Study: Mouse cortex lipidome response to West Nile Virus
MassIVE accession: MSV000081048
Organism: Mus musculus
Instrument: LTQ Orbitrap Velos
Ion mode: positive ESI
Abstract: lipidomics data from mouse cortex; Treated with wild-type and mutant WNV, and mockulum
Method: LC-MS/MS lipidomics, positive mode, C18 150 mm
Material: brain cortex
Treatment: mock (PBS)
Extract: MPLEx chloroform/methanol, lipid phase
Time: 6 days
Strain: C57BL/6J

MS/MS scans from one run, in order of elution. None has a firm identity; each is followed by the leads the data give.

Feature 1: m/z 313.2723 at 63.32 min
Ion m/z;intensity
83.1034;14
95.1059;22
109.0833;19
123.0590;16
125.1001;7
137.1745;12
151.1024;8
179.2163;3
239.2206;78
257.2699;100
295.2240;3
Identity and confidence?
Composition C19H37O3+; not identified further. This scan alone may not settle the call. Some main peaks are unassigned, so the spectrum may be mixed.

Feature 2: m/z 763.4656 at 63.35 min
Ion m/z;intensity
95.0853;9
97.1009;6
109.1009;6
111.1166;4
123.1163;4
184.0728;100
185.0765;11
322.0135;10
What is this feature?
Low-mass fragments fit 109.1009 C8H13+, 97.1009 C7H13+, 95.0853 C7H11+.

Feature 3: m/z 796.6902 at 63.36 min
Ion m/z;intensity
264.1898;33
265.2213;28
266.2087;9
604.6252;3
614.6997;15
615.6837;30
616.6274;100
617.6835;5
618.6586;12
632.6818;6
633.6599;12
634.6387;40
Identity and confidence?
Ion formula probably C48H92NO7+. What was isolated is the M+2 isotope of that ion.
